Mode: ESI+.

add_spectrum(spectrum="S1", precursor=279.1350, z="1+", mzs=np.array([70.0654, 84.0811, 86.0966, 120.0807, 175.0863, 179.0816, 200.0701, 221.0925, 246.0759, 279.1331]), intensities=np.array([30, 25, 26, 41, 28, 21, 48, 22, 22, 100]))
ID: Ion C14H19N2O4+, likely [M+H]+ of C14H18N2O4; structure open. Observed at 55 s.
Assigned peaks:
70.0654 C4H8N+
84.0811 C5H10N+
86.0966 C5H12N+
120.0807 C8H10N+
175.0863 C10H11N2O+
179.0816 C9H11N2O2+
200.0701 C12H10NO2+ (C2H9NO2 lost)
221.0925 C11H13N2O3+ (C3H6O lost)
279.1331 C14H19N2O4+ precursor

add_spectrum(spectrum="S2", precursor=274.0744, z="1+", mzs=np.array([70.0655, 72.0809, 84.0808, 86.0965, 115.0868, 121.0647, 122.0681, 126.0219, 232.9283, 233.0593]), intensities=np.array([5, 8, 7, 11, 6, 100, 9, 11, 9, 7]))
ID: Ion C11H16NO5S+, likely [M+H]+ of C11H15NO5S; structure open. A better scan would help confirm this. Observed at 56 s.
Ranked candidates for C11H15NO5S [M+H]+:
17% O=C(CCc1cccc(O)c1)NCCS(=O)(=O)O (in silico)
83% something else
Assigned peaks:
70.0655 C4H8N+
72.0809 C4H10N+
84.0808 C5H10N+
86.0965 C5H12N+
121.0647 C8H9O+
126.0219 C2H8NO3S+

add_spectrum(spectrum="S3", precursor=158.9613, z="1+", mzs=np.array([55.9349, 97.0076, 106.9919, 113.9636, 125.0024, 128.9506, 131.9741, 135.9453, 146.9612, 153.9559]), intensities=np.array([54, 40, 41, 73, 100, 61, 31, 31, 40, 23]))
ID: Likely inorganic or metal-containing ion. Observed at 56 s.

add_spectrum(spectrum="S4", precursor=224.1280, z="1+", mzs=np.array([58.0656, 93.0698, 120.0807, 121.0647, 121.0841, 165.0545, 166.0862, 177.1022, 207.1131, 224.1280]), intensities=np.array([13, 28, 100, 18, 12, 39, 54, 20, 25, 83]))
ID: Composition C12H18NO3+; not identified further. A better scan would help confirm this. Observed at 57 s.
Assigned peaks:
58.0656 C3H8N+
93.0698 C7H9+
120.0807 C8H10N+
121.0647 C8H9O+
165.0545 C9H9O3+ (C3H9N lost)
166.0862 C9H12NO2+ (C3H6O lost)
224.1280 C12H18NO3+ precursor

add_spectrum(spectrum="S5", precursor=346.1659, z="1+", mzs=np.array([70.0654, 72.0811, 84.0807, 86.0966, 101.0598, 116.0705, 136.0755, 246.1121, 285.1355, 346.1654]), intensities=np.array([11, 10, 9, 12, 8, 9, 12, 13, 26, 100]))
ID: Low-mass fragments fit 116.0705 C5H10NO2+, 86.0966 C5H12N+, 84.0807 C5H10N+, 72.0811 C4H10N+, 70.0654 C4H8N+. Often a marker: 86.0966 (leucine or isoleucine immonium), 84.0807 (lysine or pipecolate immonium), 70.0654 (proline immonium); isomers are possible. Formula candidates: C19H24NO5+ (score 0.49, explains 93%). Observed at 58 s.

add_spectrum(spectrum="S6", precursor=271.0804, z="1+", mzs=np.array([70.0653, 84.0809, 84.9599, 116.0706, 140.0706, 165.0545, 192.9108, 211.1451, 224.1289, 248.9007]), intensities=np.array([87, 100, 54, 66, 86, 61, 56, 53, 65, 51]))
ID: Low-mass fragments fit 116.0706 C5H10NO2+, 84.0809 C5H10N+, 70.0653 C4H8N+. Often a marker: 84.0809 (lysine or pipecolate immonium), 70.0653 (proline immonium); isomers are possible. Observed at 58 s.

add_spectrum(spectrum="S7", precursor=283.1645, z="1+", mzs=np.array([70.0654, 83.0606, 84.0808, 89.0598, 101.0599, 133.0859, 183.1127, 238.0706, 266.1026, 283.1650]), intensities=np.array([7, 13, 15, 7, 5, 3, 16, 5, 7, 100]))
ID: Ion formula probably C14H23N2O4+. A better scan would help confirm this. Observed at 58 s.
Assigned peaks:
70.0654 C4H8N+
83.0606 C4H7N2+
84.0808 C5H10N+
101.0599 C5H9O2+
183.1127 C9H15N2O2+
283.1650 C14H23N2O4+ precursor

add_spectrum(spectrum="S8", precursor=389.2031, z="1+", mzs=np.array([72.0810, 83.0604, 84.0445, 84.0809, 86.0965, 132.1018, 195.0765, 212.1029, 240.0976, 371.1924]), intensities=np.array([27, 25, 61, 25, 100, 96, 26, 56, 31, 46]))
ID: Ion C16H29N4O7+, likely [M+H]+ of C16H28N4O7; structure open. A better scan would help confirm this. Observed at 59 s.
Assigned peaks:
72.0810 C4H10N+
83.0604 C4H7N2+
84.0445 C4H6NO+
84.0809 C5H10N+
86.0965 C5H12N+
132.1018 C6H14NO2+
195.0765 C9H11N2O3+
212.1029 C9H14N3O3+
240.0976 C10H14N3O4+
371.1924 C16H27N4O6+ (H2O lost)

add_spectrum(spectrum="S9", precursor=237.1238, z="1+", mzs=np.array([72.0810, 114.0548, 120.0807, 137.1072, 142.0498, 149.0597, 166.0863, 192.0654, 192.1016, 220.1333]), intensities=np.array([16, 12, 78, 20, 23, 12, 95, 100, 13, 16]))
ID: [M+H]+ of C12H16N2O3; a weak lead is Ala-phe, CC(N)C(=O)NC(Cc1ccccc1)C(=O)O or something close to it. Class: Carboxylic acids and derivatives. Observed at 60 s.
Ranked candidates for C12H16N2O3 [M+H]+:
10% Ala-phe, CC(N)C(=O)NC(Cc1ccccc1)C(=O)O
90% something else
Assigned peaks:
72.0810 C4H10N+
114.0548 C5H8NO2+
120.0807 C8H10N+
137.1072 C8H13N2+
142.0498 C6H8NO3+ (C6H9N lost)
149.0597 C9H9O2+ (C3H8N2O lost)
166.0863 C9H12NO2+ (C3H5NO lost)
192.0654 C10H10NO3+ (C2H7N lost)
192.1016 C11H14NO2+ (CH3NO lost)

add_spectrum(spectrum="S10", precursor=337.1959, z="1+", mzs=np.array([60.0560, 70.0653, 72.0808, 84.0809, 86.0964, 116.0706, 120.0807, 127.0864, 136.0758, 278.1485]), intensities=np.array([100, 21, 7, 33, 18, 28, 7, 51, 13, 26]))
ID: Low-mass fragments fit 120.0807 C8H10N+, 116.0706 C5H10NO2+, 86.0964 C5H12N+, 84.0809 C5H10N+, 72.0808 C4H10N+, 70.0653 C4H8N+. Often a marker: 86.0964 (leucine or isoleucine immonium), 84.0809 (lysine or pipecolate immonium), 70.0653 (proline immonium); isomers are possible. Formula candidates: C14H29N2O7+ (score 0.15, explains 93%). Observed at 60 s.

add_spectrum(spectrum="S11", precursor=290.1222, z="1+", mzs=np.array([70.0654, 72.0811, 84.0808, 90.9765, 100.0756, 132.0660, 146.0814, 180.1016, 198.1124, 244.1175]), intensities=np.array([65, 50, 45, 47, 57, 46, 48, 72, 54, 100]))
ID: Ion formula probably C12H20NO7+. Observed at 62 s.
Assigned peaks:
70.0654 C4H8N+
72.0811 C4H10N+
84.0808 C5H10N+
100.0756 C5H10NO+
132.0660 C5H10NO3+
146.0814 C6H12NO3+
180.1016 C10H14NO2+
198.1124 C10H16NO3+ (C2H4O4 lost)
244.1175 C11H18NO5+ (CH2O2 lost)

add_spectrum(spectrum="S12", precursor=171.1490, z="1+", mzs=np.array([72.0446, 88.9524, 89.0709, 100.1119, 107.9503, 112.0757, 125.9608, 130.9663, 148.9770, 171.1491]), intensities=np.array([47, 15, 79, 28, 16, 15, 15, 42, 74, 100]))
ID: Ion C9H19N2O+, likely [M+H]+ of C9H18N2O; structure open. Observed at 62 s.

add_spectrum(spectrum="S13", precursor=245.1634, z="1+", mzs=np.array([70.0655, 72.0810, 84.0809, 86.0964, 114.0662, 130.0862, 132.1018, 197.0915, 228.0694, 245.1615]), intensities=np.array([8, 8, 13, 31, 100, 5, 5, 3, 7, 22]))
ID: Low-mass fragments fit 86.0964 C5H12N+, 84.0809 C5H10N+, 72.0810 C4H10N+, 70.0655 C4H8N+. Often a marker: 86.0964 (leucine or isoleucine immonium); isomers are possible. Observed at 63 s.

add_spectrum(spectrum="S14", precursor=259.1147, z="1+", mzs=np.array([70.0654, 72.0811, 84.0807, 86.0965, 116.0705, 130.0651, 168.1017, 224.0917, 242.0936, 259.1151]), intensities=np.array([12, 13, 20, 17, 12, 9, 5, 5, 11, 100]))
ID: Low-mass fragments fit 130.0651 C9H8N+, 116.0705 C5H10NO2+, 86.0965 C5H12N+, 84.0807 C5H10N+, 72.0811 C4H10N+, 70.0654 C4H8N+. Often a marker: 130.0651 (indole methylene), 86.0965 (leucine or isoleucine immonium), 84.0807 (lysine or pipecolate immonium); isomers are possible. Observed at 63 s.

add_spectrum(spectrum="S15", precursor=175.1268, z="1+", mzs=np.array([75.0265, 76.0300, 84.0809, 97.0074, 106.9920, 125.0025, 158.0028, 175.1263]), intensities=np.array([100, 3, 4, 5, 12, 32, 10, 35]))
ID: Ion C8H19N2S+, likely [M+H]+ of C8H18N2S; structure open. Observed at 65 s.
Ranked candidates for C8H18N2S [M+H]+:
39% N-(2-methylsulfanylethyl)piperidin-4-amine, CSCCNC1CCNCC1
61% something else
Assigned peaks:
75.0265 C3H7S+
175.1263 C8H19N2S+ precursor

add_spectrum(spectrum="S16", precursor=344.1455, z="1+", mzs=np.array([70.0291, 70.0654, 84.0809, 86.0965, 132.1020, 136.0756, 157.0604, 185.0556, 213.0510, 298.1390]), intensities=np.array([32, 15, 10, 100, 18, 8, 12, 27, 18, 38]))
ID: Ion C14H22N3O7+, likely [M+H]+ of C14H21N3O7; structure open. A better scan would help confirm this. Observed at 65 s.
Assigned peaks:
70.0291 C3H4NO+
70.0654 C4H8N+
84.0809 C5H10N+
86.0965 C5H12N+
132.1020 C6H14NO2+
136.0756 C8H10NO+
157.0604 C6H9N2O3+
185.0556 C7H9N2O4+
213.0510 C8H9N2O5+
298.1390 C13H20N3O5+ (CH2O2 lost)

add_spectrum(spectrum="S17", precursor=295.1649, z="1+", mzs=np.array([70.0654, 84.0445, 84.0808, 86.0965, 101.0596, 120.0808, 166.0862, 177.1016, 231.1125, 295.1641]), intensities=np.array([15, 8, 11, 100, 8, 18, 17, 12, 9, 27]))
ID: Likely H-Leu-Tyr-OH, CC(C)CC(N)C(=O)NC(Cc1ccc(O)cc1)C(=O)O or a close isomer (C15H22N2O4, [M+H]+). Class: Carboxylic acids and derivatives. Observed at 65 s.
Ranked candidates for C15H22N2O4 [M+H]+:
30% H-Leu-Tyr-OH, CC(C)CC(N)C(=O)NC(Cc1ccc(O)cc1)C(=O)O
9% Ile-Tyr, CCC(C)C(N)C(=O)NC(Cc1ccc(O)cc1)C(=O)O
61% something else
Assigned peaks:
70.0654 C4H8N+
84.0445 C4H6NO+
84.0808 C5H10N+
86.0965 C5H12N+
101.0596 C5H9O2+
120.0808 C8H10N+
166.0862 C9H12NO2+
177.1016 C10H13N2O+
231.1125 C13H15N2O2+ (C2H8O2 lost)
295.1641 C15H23N2O4+ precursor

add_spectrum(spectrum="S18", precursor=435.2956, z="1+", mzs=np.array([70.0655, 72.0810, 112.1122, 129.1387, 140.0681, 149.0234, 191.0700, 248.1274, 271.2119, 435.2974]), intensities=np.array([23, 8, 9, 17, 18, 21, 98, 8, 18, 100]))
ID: Ion formula probably C23H39N4O4+. A better scan would help confirm this. Observed at 67 s.
Assigned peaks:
70.0655 C4H8N+
72.0810 C4H10N+
112.1122 C7H14N+
129.1387 C7H17N2+
149.0234 C8H5O3+
191.0700 C11H11O3+
248.1274 C14H18NO3+
271.2119 C13H27N4O2+
435.2974 C23H39N4O4+ precursor

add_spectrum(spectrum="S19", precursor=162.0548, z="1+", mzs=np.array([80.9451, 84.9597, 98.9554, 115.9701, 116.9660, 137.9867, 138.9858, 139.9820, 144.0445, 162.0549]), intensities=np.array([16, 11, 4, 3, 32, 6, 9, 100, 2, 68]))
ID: Probably not a sample metabolite as such: magnesium adduct ion, MgC3H12N3OS+. Observed at 67 s.

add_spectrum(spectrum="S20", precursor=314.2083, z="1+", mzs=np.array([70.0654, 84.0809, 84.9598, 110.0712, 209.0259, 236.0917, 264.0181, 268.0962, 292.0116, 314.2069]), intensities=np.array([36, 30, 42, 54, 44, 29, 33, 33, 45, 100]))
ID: Composition C15H28N3O4+; not identified further. A better scan would help confirm this. Observed at 69 s.

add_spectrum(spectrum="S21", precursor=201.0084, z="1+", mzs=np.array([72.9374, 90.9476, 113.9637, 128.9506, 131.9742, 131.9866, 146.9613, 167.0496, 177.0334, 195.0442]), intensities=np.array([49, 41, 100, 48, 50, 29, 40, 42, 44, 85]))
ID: Likely inorganic or metal-containing ion. Observed at 70 s.

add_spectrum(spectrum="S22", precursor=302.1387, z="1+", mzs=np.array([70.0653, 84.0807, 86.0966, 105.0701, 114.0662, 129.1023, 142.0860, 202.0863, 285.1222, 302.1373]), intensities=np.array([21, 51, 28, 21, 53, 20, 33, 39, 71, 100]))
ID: Low-mass fragments fit 105.0701 C8H9+, 86.0966 C5H12N+, 84.0807 C5H10N+, 70.0653 C4H8N+. Often a marker: 86.0966 (leucine or isoleucine immonium), 84.0807 (lysine or pipecolate immonium), 70.0653 (proline immonium); isomers are possible. Observed at 70 s.

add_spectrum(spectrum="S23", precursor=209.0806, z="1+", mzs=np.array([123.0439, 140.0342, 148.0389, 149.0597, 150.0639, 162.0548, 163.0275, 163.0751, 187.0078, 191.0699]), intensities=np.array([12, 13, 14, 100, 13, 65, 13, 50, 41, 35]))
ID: Ion C11H13O4+, likely [M+H]+ of C11H12O4; structure open. Observed at 71 s.
Ranked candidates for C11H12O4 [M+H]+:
25% 5-(3,4-Dihydroxybenzyl)-4,5-dihydrofuran-2(3H)-one, O=C1CCC(Cc2ccc(O)c(O)c2)O1
8% 5-(3',5'-dihydroxyphenyl)-gamma-valerolactone, O=C1CCC(Cc2cc(O)cc(O)c2)O1
67% something else
Assigned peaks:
123.0439 C7H7O2+ (C4H6O2 lost)
149.0597 C9H9O2+ (C2H4O2 lost)
163.0751 C10H11O2+ (CH2O2 lost)
191.0699 C11H11O3+ (H2O lost)

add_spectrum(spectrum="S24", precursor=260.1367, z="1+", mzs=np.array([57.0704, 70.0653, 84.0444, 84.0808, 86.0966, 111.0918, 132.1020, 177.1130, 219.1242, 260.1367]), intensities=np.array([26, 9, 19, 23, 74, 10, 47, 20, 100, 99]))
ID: Ion C12H19N3NaO2+, likely [M+Na]+ of C12H19N3O2; structure open. This ion alone may not settle the call. Observed at 71 s.
Assigned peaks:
57.0704 C4H9+
70.0653 C4H8N+
84.0444 C4H6NO+
84.0808 C5H10N+
86.0966 C5H12N+
111.0918 C6H11N2+
132.1020 C6H14NO2+
260.1367 C12H19N3NaO2+ precursor

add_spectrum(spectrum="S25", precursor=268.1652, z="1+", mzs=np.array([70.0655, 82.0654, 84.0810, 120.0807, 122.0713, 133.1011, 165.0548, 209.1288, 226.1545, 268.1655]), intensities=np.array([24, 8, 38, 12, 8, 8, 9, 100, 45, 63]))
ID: Ion formula probably C13H22N3O3+. Observed at 73 s.
Assigned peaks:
70.0655 C4H8N+
82.0654 C5H8N+
84.0810 C5H10N+
120.0807 C8H10N+
122.0713 C6H8N3+
133.1011 C10H13+
165.0548 C9H9O3+
209.1288 C11H17N2O2+ (C2H5NO lost)
226.1545 C11H20N3O2+ (C2H2O lost)
268.1655 C13H22N3O3+ precursor

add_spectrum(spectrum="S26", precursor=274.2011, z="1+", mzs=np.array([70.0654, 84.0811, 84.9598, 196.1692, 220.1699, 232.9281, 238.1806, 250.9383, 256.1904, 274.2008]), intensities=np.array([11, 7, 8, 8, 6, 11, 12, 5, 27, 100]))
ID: Ion C14H28NO4+, likely [M+H]+ of C14H27NO4; structure open. Observed at 74 s.
Assigned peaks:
70.0654 C4H8N+
84.0811 C5H10N+
196.1692 C12H22NO+ (C2H6O3 lost)
220.1699 C14H22NO+ (3 H2O lost)
238.1806 C14H24NO2+ (2 H2O lost)
256.1904 C14H26NO3+ (H2O lost)
274.2008 C14H28NO4+ precursor

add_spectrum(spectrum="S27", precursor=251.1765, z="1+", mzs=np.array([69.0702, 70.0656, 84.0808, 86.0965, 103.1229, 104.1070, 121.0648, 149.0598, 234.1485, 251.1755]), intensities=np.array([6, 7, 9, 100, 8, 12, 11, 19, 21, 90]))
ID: Ion C14H23N2O2+, likely [M+H]+ of C14H22N2O2; structure open. Observed at 75 s.
Ranked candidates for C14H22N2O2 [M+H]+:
6% NCCCCCNC(=O)CCc1ccccc1O (in silico)
5% NCCCCCNC(=O)CCc1ccc(O)cc1 (in silico)
89% something else
Assigned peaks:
69.0702 C5H9+
70.0656 C4H8N+
84.0808 C5H10N+
86.0965 C5H12N+
103.1229 C5H15N2+
104.1070 C5H14NO+
121.0648 C8H9O+
149.0598 C9H9O2+
234.1485 C14H20NO2+ (NH3 lost)
251.1755 C14H23N2O2+ precursor

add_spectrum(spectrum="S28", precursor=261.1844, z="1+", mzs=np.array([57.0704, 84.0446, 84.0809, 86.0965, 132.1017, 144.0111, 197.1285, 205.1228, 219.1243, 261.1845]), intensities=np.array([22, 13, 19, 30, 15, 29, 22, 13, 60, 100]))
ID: Losses from the precursor: C4H8 to 205.1228. Low-mass fragments fit 86.0965 C5H12N+, 84.0809 C5H10N+, 57.0704 C4H9+. Often a marker: 86.0965 (leucine or isoleucine immonium), 84.0809 (lysine or pipecolate immonium); isomers are possible. Observed at 75 s.

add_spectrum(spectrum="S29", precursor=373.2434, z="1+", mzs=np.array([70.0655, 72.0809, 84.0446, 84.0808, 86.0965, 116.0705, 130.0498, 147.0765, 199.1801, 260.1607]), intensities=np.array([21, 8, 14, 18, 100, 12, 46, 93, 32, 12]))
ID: [M+H]+ of C17H32N4O5; a weak lead is Ile-Ile-Gln, CCC(C)C(N)C(=O)NC(C(=O)NC(CCC(N)=O)C(=O)O)C(C)CC or something close to it. Observed at 77 s.
Ranked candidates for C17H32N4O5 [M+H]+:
12% Ile-Ile-Gln, CCC(C)C(N)C(=O)NC(C(=O)NC(CCC(N)=O)C(=O)O)C(C)CC
4% Ile-Leu-Gln, CCC(C)C(N)C(=O)NC(CC(C)C)C(=O)NC(CCC(N)=O)C(=O)O
3% Leu-Leu-Gln, CC(C)CC(N)C(=O)NC(CC(C)C)C(=O)NC(CCC(N)=O)C(=O)O
81% something else
Assigned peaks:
70.0655 C4H8N+
72.0809 C4H10N+
84.0446 C4H6NO+
84.0808 C5H10N+
86.0965 C5H12N+
116.0705 C5H10NO2+
130.0498 C5H8NO3+
147.0765 C5H11N2O3+
199.1801 C11H23N2O+
260.1607 C11H22N3O4+

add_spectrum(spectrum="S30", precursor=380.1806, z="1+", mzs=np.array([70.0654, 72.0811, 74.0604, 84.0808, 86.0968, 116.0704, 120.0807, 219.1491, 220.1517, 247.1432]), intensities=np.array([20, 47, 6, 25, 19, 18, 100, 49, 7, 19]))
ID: [M+H]+ of C18H25N3O6; a weak lead is Val-Phe-Asp, CC(C)C(N)C(=O)NC(Cc1ccccc1)C(=O)NC(CC(=O)O)C(=O)O or something close to it. Class: Polypeptides. Observed at 77 s.
Ranked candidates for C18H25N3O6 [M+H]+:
62% Val-Phe-Asp, CC(C)C(N)C(=O)NC(Cc1ccccc1)C(=O)NC(CC(=O)O)C(=O)O
38% something else
Assigned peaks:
70.0654 C4H8N+
72.0811 C4H10N+
74.0604 C3H8NO+
84.0808 C5H10N+
86.0968 C5H12N+
116.0704 C5H10NO2+
120.0807 C8H10N+
219.1491 C13H19N2O+
247.1432 C14H19N2O2+

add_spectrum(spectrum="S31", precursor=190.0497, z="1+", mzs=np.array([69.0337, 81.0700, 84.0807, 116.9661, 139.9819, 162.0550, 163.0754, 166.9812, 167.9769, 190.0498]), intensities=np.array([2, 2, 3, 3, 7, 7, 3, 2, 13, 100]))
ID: Ion formula probably C10H8NO3+. Observed at 78 s.

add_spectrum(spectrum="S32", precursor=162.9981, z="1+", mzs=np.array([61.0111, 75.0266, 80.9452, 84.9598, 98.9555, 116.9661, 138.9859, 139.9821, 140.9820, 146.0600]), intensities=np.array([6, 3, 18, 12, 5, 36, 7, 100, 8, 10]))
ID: Likely inorganic or metal-containing ion. Observed at 78 s.

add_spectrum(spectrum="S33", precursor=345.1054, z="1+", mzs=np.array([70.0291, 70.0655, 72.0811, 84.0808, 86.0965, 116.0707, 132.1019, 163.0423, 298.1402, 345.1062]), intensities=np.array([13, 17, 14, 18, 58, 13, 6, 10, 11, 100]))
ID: Ion formula probably C15H18N2NaO6+. This ion alone may not settle the call. Observed at 78 s.
Assigned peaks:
70.0291 C3H4NO+
70.0655 C4H8N+
72.0811 C4H10N+
84.0808 C5H10N+
86.0965 C5H12N+
116.0707 C5H10NO2+
132.1019 C6H14NO2+
345.1062 C15H18N2NaO6+ precursor

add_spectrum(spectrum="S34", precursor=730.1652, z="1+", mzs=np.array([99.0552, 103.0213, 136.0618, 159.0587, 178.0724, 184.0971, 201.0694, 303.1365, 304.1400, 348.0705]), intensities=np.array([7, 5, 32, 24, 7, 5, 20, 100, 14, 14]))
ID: [M+H]+ of C23H37N7O14P2S, probably 3'-dephospho-acetyl-coenzyme A, CC(=O)SCCNC(=O)CCNC(=O)C(O)C(C)(C)COP(=O)(O)OP(=O)(O)OCC1OC(n2cnc3c(N)ncnc32)C(O)C1O. Class: Fatty Acyls. Observed at 79 s.
Ranked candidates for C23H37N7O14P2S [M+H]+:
71% 3'-dephospho-acetyl-coenzyme A, CC(=O)SCCNC(=O)CCNC(=O)C(O)C(C)(C)COP(=O)(O)OP(=O)(O)OCC1OC(n2cnc3c(N)ncnc32)C(O)C1O
29% something else
Assigned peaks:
99.0552 C4H7N2O+
103.0213 C4H7OS+ (piece *CCSC(C)=O)
136.0618 C5H6N5+ protonated adenine
159.0587 C6H11N2OS+
178.0724 C7H8N5O+

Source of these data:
Organism: Mus musculus
Instrument: Q Exactive
Preparation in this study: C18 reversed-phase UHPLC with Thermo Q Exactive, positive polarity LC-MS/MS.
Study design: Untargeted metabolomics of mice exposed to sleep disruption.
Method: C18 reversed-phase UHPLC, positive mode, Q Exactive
Treatment: sleep disruption (group not specified)
Strain: C57BL/6N
Project: ONR MouseStudy
Keywords: Sleep disruption
